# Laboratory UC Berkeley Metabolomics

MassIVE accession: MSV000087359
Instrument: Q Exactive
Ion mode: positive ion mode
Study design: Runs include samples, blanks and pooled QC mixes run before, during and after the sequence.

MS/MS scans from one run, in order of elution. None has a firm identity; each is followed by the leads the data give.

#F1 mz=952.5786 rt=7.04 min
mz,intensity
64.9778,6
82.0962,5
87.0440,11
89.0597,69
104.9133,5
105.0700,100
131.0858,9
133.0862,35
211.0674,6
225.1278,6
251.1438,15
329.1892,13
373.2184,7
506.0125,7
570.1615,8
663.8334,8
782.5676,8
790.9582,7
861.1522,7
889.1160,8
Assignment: Fragments with one fitting formula: 133.0862 C6H13O3+, 131.0858 C10H11+, 105.0700 C8H9+, 89.0597 C4H9O2+, 87.0440 C4H7O2+. No confident formula. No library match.

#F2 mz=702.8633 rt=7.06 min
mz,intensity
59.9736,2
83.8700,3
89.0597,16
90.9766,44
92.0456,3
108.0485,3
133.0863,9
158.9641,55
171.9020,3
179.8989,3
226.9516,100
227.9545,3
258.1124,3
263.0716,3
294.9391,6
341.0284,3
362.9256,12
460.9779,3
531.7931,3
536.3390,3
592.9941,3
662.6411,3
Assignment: Fragments with one fitting formula: 133.0863 C6H13O3+, 89.0597 C4H9O2+. No confident formula. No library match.

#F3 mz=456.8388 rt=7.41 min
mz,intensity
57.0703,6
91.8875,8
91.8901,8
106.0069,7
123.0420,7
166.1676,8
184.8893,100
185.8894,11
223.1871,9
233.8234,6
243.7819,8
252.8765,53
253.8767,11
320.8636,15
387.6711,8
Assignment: Likely inorganic or metal-containing ion.

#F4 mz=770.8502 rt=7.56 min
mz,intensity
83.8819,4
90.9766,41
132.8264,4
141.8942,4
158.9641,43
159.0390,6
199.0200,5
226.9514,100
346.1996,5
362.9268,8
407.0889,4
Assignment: Likely salt cluster ion: C11H11O22Na12+. A better scan would help confirm this.

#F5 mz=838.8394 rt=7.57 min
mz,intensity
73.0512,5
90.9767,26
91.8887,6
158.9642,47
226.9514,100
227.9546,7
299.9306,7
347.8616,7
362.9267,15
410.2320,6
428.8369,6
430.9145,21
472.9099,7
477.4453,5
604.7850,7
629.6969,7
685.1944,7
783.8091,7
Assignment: Likely salt cluster ion: C12H12O24Na13+. A better scan would help confirm this.

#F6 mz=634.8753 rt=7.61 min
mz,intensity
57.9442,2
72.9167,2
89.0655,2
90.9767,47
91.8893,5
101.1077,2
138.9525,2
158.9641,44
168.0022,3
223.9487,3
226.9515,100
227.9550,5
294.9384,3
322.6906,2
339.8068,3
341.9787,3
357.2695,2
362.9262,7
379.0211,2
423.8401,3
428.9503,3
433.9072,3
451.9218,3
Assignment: Likely inorganic or metal-containing ion.

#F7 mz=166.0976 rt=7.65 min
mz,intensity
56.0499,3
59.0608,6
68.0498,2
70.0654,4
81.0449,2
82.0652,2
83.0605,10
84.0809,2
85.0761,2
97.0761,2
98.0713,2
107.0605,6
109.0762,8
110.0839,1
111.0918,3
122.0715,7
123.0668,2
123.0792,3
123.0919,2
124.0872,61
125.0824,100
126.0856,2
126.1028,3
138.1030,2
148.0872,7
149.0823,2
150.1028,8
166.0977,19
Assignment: Ion formula C8H12N3O+; adduct and structure open. A better scan would help confirm this.

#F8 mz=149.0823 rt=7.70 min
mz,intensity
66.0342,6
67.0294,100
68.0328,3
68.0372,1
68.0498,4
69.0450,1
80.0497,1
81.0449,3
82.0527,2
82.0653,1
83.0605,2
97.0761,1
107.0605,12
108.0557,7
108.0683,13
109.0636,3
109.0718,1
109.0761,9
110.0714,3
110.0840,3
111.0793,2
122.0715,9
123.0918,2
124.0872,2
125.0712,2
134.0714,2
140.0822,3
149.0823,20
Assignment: Likely formula C7H8N4 ([M+H]+, ion C7H9N4+).
Peaks:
149.0823 C7H9N4+ (precursor)
122.0715 C6H8N3+ loss of HCN
109.0761 C6H9N2+ loss of CN2
108.0683 C6H8N2+•
108.0557 C5H6N3+ loss of C2H3N
107.0605 C6H7N2+ loss of CH2N2
68.0498 C4H6N+ loss of C3H3N3
67.0294 C3H3N2+ loss of C4H6N2
66.0342 C4H4N+ loss of C3H5N3
Ranked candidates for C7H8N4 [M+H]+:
(2,6-dimethylpyrimidin-4-yl)cyanamide, Cc1cc(NC#N)nc(C)n1: 22%
(4,6-Dimethylpyrimidin-2-yl)cyanamide, Cc1cc(C)nc(NC#N)n1: 14%
5,7-dimethyl-[1,2,4]triazolo[1,5-a]pyrimidine, Cc1cc(C)n2ncnc2n1: 10%
something else: 54%

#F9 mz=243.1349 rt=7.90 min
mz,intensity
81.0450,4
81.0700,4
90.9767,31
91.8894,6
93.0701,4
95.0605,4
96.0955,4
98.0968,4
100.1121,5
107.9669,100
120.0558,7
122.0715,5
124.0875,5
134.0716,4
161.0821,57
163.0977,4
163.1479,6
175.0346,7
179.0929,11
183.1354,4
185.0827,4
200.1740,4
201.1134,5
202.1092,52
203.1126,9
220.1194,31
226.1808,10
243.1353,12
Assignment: Best ion formula, uncertain: C12H15N6+. Another ion of the same compound would help confirm this. Some main peaks are unassigned, so the spectrum may be mixed.

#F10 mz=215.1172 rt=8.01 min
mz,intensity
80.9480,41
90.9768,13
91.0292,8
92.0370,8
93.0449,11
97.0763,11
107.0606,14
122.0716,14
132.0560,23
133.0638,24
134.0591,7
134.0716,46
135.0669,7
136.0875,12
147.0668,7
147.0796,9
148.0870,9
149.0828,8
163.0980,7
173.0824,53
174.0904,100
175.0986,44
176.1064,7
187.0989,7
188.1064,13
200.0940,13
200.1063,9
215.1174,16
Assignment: Mass differences fit HCN to 188.1064. Fragments with one fitting formula: 173.0824 C9H9N4+, 148.0870 C8H10N3+, 147.0668 C7H7N4+, 107.0606 C6H7N2+, 97.0763 C5H9N2+, 93.0449 C5H5N2+, 91.0292 C5H3N2+. No confident formula. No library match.

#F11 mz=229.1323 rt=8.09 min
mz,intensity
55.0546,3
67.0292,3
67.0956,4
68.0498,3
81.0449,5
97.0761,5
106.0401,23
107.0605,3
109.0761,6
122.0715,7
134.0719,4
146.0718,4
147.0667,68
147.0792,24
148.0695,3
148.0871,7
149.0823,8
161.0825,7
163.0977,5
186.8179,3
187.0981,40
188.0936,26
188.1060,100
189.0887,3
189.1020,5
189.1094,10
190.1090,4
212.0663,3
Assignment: Fragments with one fitting formula: 109.0761 C6H9N2+, 81.0449 C4H5N2+. No confident formula. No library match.

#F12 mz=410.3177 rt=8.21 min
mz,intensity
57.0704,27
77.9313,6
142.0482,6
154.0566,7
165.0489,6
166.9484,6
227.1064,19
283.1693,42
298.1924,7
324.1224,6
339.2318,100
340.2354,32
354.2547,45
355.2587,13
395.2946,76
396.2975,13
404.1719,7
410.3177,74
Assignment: Mass differences fit C4H8 to 354.2547. Fragments with one fitting formula: 57.0704 C4H9+. Formula candidates: C26H40N3O+ (59% of fragment height). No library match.

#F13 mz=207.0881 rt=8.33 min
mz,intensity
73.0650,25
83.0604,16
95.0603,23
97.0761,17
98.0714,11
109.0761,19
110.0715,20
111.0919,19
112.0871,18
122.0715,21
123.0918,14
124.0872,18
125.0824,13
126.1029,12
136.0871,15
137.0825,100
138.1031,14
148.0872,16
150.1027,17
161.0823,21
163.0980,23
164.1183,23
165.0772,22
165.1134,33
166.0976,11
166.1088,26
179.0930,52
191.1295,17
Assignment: Best ion formula, uncertain: C9H11N4O2+.
Peaks:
179.0930 C8H11N4O+ loss of CO
165.0772 C7H9N4O+ loss of C2H2O
163.0980 C8H11N4+ loss of CO2
161.0823 C8H9N4+ loss of CH2O2
148.0872 C8H10N3+ loss of CHNO2
137.0825 C6H9N4+ loss of C3H2O2
136.0871 C7H10N3+ loss of C2HNO2
125.0824 C5H9N4+ loss of C4H2O2
124.0872 C6H10N3+ loss of C3HNO2
123.0918 C7H11N2+ loss of C2N2O2
122.0715 C6H8N3+ loss of C3H3NO2
111.0919 C6H11N2+ loss of C3N2O2
110.0715 C5H8N3+ loss of C4H3NO2
109.0761 C6H9N2+ loss of C3H2N2O2
98.0714 C4H8N3+ loss of C5H3NO2
97.0761 C5H9N2+ loss of C4H2N2O2
95.0603 C5H7N2+ loss of C4H4N2O2
83.0604 C4H7N2+ loss of C5H4N2O2

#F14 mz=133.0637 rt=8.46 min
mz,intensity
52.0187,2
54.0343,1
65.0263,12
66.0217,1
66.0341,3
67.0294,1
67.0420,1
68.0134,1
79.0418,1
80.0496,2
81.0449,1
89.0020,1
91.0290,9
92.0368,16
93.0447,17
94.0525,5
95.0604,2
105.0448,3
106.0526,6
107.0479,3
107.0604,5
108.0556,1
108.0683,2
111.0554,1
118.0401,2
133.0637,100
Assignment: Mass differences fit HCN to 106.0526. Fragments with one fitting formula: 118.0401 C6H4N3+, 105.0448 C6H5N2+, 93.0447 C5H5N2+, 91.0290 C5H3N2+, 67.0294 C3H3N2+, 66.0341 C4H4N+. No confident formula. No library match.

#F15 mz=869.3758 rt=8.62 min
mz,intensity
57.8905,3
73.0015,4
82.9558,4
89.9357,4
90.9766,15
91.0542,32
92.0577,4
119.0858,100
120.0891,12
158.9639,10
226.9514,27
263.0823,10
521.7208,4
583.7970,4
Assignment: Fragments with one fitting formula: 119.0858 C9H11+, 91.0542 C7H7+. No confident formula. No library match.

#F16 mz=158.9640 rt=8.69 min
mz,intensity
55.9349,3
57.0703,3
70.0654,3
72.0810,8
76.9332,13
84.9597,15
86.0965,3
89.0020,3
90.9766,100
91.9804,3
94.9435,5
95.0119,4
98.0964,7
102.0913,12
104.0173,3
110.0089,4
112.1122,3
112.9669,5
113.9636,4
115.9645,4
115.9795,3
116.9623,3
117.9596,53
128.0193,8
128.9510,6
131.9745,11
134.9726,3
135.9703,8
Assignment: Likely inorganic or metal-containing ion.

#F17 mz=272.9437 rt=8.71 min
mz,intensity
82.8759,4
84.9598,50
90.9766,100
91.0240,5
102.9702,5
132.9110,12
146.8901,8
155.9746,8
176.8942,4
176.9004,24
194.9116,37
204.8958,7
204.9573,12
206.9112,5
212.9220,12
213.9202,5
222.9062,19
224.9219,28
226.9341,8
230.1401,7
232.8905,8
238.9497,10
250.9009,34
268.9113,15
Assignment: Likely inorganic or metal-containing ion.

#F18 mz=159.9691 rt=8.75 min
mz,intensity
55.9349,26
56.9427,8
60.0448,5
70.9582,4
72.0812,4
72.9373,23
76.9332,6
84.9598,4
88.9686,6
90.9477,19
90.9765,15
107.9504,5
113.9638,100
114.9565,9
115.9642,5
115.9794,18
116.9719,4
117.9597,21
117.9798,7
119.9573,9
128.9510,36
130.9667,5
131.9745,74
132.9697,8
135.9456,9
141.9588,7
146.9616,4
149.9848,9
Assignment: Likely inorganic or metal-containing ion.

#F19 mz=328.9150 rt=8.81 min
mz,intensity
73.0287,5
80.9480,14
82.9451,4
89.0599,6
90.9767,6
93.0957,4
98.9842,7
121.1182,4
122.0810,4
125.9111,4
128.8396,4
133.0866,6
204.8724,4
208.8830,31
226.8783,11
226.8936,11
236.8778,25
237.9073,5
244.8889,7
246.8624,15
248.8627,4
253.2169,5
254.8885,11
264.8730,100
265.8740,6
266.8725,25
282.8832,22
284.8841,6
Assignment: Likely inorganic or metal-containing ion.
